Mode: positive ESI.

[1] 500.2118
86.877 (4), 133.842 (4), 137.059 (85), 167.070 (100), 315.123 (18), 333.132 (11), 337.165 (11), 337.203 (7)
Ion formula probably C23H34NO11+. (p = 0.74). Eluted at 3.4 min.
Fragment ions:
- m/z 333.132 C18H21O6+
- m/z 167.070 C9H11O3+
- m/z 137.059 C8H9O2+

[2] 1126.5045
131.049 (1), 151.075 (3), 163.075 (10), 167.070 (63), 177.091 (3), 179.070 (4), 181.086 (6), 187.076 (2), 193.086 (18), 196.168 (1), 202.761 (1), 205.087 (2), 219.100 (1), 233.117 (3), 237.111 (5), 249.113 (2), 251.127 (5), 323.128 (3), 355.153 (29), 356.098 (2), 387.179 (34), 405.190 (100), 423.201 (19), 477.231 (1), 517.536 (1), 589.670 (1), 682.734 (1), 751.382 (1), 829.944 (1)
Likely formula C27H38O12 ([2M+NH4]+, ion C54H80NO24+). This ion alone may not settle the call. (p = 0.79). Eluted at 4.6 min.
Fragment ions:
- m/z 423.201 C22H31O8+
- m/z 405.190 C22H29O7+
- m/z 387.179 C22H27O6+
- m/z 355.153 C21H23O5+
- m/z 251.127 C14H19O4+
- m/z 237.111 C13H17O4+
- m/z 193.086 C11H13O3+
- m/z 181.086 C10H13O3+
- m/z 167.070 C9H11O3+
- m/z 163.075 C10H11O2+

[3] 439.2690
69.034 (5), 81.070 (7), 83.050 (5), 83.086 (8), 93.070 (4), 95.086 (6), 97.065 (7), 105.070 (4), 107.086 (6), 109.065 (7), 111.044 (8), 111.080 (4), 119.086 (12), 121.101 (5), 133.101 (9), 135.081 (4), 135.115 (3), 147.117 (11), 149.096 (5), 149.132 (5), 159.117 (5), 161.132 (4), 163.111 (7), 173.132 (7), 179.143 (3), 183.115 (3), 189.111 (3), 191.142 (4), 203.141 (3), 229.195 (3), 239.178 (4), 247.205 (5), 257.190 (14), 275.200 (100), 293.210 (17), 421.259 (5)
Ion formula probably C24H39O7+. (p = 0.78). Eluted at 5.3 min.
Fragment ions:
- m/z 421.259 C24H37O6+ (loss of H2O)
- m/z 293.210 C18H29O3+
- m/z 275.200 C18H27O2+
- m/z 257.190 C18H25O+
- m/z 247.205 C17H27O+
- m/z 173.132 C13H17+
- m/z 163.111 C11H15O+
- m/z 159.117 C12H15+
- m/z 149.132 C11H17+
- m/z 149.096 C10H13O+
- m/z 147.117 C11H15+
- m/z 133.101 C10H13+
- m/z 121.101 C9H13+
- m/z 119.086 C9H11+
- m/z 111.044 C6H7O2+
- m/z 109.065 C7H9O+
- m/z 107.086 C8H11+
- m/z 97.065 C6H9O+
- m/z 95.086 C7H11+
- m/z 93.070 C7H9+
- m/z 83.086 C6H11+
- m/z 83.050 C5H7O+
- m/z 81.070 C6H9+
- m/z 69.034 C4H5O+

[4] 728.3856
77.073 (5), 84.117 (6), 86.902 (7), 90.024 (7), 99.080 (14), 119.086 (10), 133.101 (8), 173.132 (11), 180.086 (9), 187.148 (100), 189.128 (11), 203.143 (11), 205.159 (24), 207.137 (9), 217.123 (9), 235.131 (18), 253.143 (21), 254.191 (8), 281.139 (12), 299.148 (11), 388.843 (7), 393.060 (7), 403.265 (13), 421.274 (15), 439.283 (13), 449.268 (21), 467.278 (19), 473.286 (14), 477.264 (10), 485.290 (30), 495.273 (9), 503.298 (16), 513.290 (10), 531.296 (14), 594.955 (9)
Ion formula probably C36H58NO14+. (p = 0.58). Eluted at 5.4 min.
Fragment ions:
- m/z 531.296 C30H43O8+
- m/z 513.290 C23H45O12+
- m/z 485.290 C29H41O6+
- m/z 439.283 C28H39O4+
- m/z 393.060 C21H13O8+
- m/z 299.148 C15H23O6+
- m/z 254.191 C18H24N+
- m/z 253.143 C14H21O4+
- m/z 217.123 C14H17O2+
- m/z 207.137 C13H19O2+
- m/z 205.159 C14H21O+
- m/z 203.143 C14H19O+
- m/z 189.128 C13H17O+
- m/z 187.148 C14H19+
- m/z 180.086 C6H14NO5+
- m/z 173.132 C13H17+
- m/z 133.101 C10H13+
- m/z 119.086 C9H11+
- m/z 99.080 C6H11O+

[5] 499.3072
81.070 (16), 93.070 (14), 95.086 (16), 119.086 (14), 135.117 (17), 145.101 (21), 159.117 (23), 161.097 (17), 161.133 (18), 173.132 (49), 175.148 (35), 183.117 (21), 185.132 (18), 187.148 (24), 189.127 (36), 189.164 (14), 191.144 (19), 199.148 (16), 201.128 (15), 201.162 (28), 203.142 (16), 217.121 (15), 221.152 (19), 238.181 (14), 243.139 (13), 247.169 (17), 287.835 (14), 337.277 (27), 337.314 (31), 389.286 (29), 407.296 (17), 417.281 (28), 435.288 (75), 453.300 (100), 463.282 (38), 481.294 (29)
Ion formula probably C30H43O6+. This scan alone may not settle the call. (p = 0.76). Eluted at 5.6 min.
Fragment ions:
- m/z 481.294 C30H41O5+ (loss of H2O)
- m/z 463.282 C30H39O4+ (loss of 2 H2O)
- m/z 453.300 C29H41O4+ (loss of CH2O2)
- m/z 435.288 C29H39O3+ (loss of CH2O2 + H2O)
- m/z 247.169 C16H23O2+
- m/z 217.121 C14H17O2+
- m/z 203.142 C14H19O+
- m/z 201.128 C14H17O+
- m/z 199.148 C15H19+
- m/z 189.164 C14H21+
- m/z 189.127 C13H17O+
- m/z 187.148 C14H19+
- m/z 185.132 C14H17+
- m/z 183.117 C14H15+
- m/z 175.148 C13H19+
- m/z 173.132 C13H17+
- m/z 161.133 C12H17+
- m/z 159.117 C12H15+
- m/z 145.101 C11H13+
- m/z 135.117 C10H15+
- m/z 119.086 C9H11+
- m/z 95.086 C7H11+
- m/z 93.070 C7H9+
- m/z 81.070 C6H9+

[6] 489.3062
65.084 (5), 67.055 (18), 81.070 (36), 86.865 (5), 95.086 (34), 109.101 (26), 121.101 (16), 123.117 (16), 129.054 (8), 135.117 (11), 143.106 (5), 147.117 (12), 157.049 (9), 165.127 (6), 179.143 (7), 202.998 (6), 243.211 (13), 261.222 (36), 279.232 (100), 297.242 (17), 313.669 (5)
Low-mass fragments fit 147.117 C11H15+, 135.117 C10H15+, 129.054 C6H9O3+, 123.117 C9H15+, 121.101 C9H13+, 109.101 C8H13+, 95.086 C7H11+, 81.070 C6H9+. Candidate ion formulas, none certain: C25H45O9+ (86% of fragment height). Eluted at 5.6 min.

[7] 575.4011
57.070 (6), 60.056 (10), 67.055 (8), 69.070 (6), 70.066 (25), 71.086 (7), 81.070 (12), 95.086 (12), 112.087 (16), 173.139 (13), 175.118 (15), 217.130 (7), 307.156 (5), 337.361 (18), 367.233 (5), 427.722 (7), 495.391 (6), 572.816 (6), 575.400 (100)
Low-mass fragments fit 173.139 C7H17N4O+, 112.087 C5H10N3+, 95.086 C7H11+, 81.070 C6H9+, 70.066 C4H8N+, 69.070 C5H9+, 67.055 C5H7+. Possible markers: 70.066 (proline immonium). Eluted at 7.2 min.

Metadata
Source: Quercus suber
Mass spectrometer: Orbitrap Fusion
Run details: material: stem; setting: botanical garden, adult live plants
Dataset: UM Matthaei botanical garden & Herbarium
